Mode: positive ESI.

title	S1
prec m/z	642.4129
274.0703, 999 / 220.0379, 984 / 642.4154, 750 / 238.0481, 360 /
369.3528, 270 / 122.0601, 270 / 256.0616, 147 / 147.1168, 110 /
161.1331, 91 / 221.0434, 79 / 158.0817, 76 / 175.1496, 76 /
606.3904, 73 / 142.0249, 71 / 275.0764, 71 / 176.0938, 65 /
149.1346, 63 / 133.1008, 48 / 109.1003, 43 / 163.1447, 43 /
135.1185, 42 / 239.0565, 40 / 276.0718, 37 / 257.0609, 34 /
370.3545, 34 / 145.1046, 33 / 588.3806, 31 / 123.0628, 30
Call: By mass alone: 161.1331 C12H17+, 147.1168 C11H15+. It comes off at 557 s.

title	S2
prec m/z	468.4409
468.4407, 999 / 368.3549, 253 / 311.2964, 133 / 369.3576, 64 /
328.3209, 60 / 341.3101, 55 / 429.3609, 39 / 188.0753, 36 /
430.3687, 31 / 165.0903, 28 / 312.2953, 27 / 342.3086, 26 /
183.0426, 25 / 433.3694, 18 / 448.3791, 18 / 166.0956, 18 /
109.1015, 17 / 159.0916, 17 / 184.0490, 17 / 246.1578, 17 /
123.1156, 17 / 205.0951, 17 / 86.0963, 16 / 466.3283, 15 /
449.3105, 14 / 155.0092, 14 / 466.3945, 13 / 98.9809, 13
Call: Ion formula probably C29H58NO3+. Estimated probability 0.76. It comes off at 605 s.
Peak formulas, by exact mass: m/z 86.0963 C5H12N+; m/z 109.1015 C8H13+; m/z 165.0903 C10H13O2+; m/z 311.2964 C20H39O2+; m/z 328.3209 C20H42NO2+; m/z 368.3549 C23H46NO2+; m/z 468.4407 precursor
Structure candidates for C29H57NO3 [M+H]+, most likely first: CCCCCCCCCCCCCCCCCC(=O)OCCN1C(C)(C)CC(O)CC1(C)C 0.14; none of these 0.86

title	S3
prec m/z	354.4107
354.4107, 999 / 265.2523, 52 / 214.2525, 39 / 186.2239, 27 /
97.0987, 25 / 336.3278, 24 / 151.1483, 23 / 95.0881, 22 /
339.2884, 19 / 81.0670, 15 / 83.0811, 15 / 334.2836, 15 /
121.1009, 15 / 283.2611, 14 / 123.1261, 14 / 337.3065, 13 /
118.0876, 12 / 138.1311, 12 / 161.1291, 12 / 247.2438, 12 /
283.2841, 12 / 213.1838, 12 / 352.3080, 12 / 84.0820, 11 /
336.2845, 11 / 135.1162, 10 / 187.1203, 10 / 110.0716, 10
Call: Ion formula probably C24H52N+. It comes off at 612 s.

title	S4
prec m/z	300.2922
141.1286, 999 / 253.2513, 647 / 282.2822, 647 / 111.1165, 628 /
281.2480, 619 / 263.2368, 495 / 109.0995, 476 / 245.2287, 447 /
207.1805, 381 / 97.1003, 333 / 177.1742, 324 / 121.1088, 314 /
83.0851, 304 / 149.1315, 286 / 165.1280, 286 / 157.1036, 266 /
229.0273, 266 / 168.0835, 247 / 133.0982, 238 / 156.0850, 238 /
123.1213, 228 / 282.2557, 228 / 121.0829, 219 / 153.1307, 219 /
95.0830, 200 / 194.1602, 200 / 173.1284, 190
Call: Ion formula probably C18H38NO2+. It comes off at 635 s.

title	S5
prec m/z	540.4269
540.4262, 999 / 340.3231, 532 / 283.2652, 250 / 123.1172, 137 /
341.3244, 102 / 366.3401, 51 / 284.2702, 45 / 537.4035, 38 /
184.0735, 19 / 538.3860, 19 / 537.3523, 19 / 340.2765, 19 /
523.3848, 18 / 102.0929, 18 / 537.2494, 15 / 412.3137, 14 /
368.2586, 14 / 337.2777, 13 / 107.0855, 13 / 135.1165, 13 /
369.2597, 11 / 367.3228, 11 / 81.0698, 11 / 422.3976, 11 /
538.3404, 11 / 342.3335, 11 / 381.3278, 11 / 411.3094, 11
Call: Likely formula C31H57NO6 ([M+H]+, ion C31H58NO6+). Class: Fatty Acyls. Estimated probability 0.79. It comes off at 561 s.
Peak formulas, by exact mass: m/z 123.1172 C9H15+; m/z 283.2652 C18H35O2+; m/z 340.3231 C21H42NO2+; m/z 366.3401 C23H44NO2+; m/z 540.4262 precursor
Structure candidates for C31H57NO6 [M+H]+, most likely first: CCCCCCCCCCCCCCCC(=O)OCCN1C(C)(C)CC(OC(=O)CCC(=O)O)CC1(C)C (in silico) 0.23; none of these 0.77

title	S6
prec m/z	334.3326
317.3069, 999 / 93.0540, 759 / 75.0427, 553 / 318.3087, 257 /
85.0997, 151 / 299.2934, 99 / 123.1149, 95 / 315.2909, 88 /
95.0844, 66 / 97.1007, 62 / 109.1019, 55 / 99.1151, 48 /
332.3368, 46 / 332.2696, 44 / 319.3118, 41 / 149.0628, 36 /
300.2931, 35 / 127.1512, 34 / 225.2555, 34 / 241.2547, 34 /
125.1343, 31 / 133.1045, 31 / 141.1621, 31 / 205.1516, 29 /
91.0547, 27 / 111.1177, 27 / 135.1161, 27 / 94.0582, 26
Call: Ion formula probably C19H44NO3+. Another ion of the same compound would help confirm this. Estimated probability 0.76. It comes off at 616 s.
Peak formulas, by exact mass: m/z 93.0540 C3H9O3+; m/z 97.1007 C7H13+; m/z 109.1019 C8H13+; m/z 299.2934 C19H39O2+ loss of H2O + NH3; m/z 317.3069 C19H41O3+ loss of NH3

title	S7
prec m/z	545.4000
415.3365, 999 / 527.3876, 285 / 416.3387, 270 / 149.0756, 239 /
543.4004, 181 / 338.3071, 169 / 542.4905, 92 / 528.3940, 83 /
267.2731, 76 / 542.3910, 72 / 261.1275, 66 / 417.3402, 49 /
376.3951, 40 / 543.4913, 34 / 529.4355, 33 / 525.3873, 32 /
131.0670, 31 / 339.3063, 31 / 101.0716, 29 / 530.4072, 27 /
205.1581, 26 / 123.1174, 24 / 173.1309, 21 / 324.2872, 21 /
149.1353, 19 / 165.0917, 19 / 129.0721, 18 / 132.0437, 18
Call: Likely formula C29H56N2O5S ([M+H]+, ion C29H57N2O5S+). Class: Fatty Acyls. Estimated probability 0.87. It comes off at 648 s.
Peak formulas, by exact mass: m/z 149.0756 C5H13N2OS+; m/z 338.3071 C21H40NO2+; m/z 415.3365 C23H47N2O2S+; m/z 527.3876 C29H55N2O4S+ loss of H2O
Structure candidates for C29H56N2O5S [M+H]+, most likely first: CCCCCCCCCCCCCCCCCC(=O)SCCNC(=O)CCNC(=O)C(O)C(C)(C)CO (in silico) 0.17; none of these 0.83

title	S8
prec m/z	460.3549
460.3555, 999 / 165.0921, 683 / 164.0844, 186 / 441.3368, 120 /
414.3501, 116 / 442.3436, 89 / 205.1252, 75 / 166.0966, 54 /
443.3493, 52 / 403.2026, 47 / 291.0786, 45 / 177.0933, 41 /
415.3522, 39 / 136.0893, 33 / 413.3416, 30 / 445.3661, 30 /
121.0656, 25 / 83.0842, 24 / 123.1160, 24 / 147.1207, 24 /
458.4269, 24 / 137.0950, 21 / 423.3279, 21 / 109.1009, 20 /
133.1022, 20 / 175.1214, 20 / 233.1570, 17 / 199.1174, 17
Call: Tentative formulas, best first: C27H46N3O3+, score 0.80. Top candidate: [M+H]+ of C27H45N3O3. Assuming C27H46N3O3+: main product ions: 442.3436 C27H44N3O2+, 414.3501 C26H44N3O+, 165.0921 C10H13O2+. Losses from the precursor: H2O to 442.3436, CH2O2 to 414.3501. It comes off at 647 s.

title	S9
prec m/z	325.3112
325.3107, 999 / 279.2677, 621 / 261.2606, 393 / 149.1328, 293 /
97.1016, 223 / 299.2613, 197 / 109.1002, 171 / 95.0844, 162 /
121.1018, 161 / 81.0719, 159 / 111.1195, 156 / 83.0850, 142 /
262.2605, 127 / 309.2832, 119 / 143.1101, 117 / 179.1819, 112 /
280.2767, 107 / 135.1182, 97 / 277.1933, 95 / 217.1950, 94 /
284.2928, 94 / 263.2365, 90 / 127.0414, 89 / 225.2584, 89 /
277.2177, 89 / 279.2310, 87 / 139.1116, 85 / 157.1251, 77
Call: Probably FA 19:1 ethyl ester, C21H40O2, as [M+H]+. It comes off at 652 s.

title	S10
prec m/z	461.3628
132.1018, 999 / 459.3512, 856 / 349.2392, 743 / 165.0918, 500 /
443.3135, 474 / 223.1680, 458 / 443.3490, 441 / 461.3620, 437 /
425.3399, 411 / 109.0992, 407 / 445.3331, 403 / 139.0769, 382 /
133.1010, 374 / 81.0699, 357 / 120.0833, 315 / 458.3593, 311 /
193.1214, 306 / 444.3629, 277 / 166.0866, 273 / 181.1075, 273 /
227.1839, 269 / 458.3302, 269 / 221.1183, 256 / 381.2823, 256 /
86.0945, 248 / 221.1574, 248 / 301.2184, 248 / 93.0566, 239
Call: Losses from the precursor: 2 H2O to 425.3399. By mass alone: 133.1010 C10H13+, 81.0699 C6H9+. It comes off at 584 s.

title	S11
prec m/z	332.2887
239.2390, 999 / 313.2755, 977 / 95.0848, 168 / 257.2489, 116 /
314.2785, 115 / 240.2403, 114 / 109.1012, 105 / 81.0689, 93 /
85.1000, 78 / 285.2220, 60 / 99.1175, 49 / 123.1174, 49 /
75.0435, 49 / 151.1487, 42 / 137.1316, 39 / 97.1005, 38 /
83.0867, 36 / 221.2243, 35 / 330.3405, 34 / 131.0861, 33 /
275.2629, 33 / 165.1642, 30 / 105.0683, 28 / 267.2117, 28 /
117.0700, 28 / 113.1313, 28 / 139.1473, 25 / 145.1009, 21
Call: Tentatively the lipid MG 16:0 (C19H38O4, [M+H]+). What was isolated is the M+1 isotope of that ion. Estimated probability 0.62. It comes off at 573 s.

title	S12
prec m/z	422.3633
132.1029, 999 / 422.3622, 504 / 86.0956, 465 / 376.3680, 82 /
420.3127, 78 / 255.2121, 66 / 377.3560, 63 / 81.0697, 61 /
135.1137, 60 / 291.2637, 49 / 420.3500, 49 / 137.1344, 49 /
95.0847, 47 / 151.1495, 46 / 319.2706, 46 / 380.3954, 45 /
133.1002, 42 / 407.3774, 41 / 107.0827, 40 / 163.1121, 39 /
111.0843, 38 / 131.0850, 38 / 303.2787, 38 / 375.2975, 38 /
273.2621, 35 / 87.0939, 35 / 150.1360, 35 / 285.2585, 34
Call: Tentatively the lipid FA 20:2 amide of leucine (C26H47NO3, [M+H]+). Estimated probability 0.56. It comes off at 646 s.
Peak formulas, by exact mass: m/z 81.0697 C6H9+; m/z 86.0956 C5H12N+; m/z 95.0847 C7H11+; m/z 132.1029 C6H14NO2+; m/z 151.1495 C11H19+; m/z 422.3622 precursor

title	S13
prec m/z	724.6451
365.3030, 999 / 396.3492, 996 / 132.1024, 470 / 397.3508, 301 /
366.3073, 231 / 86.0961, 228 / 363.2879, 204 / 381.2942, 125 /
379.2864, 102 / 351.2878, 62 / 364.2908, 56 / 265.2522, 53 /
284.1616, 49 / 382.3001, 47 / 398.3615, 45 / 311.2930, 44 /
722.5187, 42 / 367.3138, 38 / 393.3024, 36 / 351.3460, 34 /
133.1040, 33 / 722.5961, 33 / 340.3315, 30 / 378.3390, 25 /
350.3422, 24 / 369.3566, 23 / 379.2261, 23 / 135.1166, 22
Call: Ion formula probably C42H87NNaO6+. Another ion of the same compound would help confirm this. Estimated probability 0.54. It comes off at 627 s.
Peak formulas, by exact mass: m/z 86.0961 C5H12N+; m/z 132.1024 C6H14NO2+; m/z 311.2930 C20H39O2+; m/z 365.3030 C21H42NaO3+; m/z 396.3492 C24H46NO3+; m/z 398.3615 C24H48NO3+

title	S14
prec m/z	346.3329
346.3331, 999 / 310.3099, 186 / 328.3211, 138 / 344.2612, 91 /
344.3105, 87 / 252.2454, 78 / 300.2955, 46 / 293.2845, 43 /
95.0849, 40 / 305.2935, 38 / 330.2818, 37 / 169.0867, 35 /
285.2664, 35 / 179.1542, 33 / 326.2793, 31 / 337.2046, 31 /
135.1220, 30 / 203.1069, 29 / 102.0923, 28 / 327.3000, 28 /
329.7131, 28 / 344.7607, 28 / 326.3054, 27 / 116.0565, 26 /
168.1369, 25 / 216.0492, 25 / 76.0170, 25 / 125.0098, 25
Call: Ion formula probably C20H44NO3+. It comes off at 558 s.

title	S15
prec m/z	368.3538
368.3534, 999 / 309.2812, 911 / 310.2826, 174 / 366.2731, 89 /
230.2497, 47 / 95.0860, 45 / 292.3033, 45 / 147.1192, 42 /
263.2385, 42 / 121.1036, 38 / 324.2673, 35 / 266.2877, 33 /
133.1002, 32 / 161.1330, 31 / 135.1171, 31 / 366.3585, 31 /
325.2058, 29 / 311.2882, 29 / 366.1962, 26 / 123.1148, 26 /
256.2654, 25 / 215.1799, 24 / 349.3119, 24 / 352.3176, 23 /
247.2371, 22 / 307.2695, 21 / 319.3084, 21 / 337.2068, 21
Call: Likely formula C23H46NO2 ([M]+, ion C23H46NO2+). Estimated probability 0.77. It comes off at 563 s.
Peak formulas, by exact mass: m/z 95.0860 C7H11+; m/z 230.2497 C14H32NO+; m/z 309.2812 C20H37O2+ loss of C3H9N; m/z 368.3534 precursor

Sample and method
Organism or sample type: Mus musculus
Mass spectrometer: maXis
Study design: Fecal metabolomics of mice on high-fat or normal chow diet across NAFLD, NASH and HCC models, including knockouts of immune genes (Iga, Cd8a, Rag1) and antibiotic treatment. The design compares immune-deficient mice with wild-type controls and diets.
Sample metadata: method: reverse phase C18, ESI positive, maXis Impact HD; strain: C57Bl/6; material: feces; time: 6 months; treatment: high-fat diet; antibiotics: none; health: NASH, obesity, CD8KO; extract: ethanol-water (9:1); genotype: Cd8a knockout
Project: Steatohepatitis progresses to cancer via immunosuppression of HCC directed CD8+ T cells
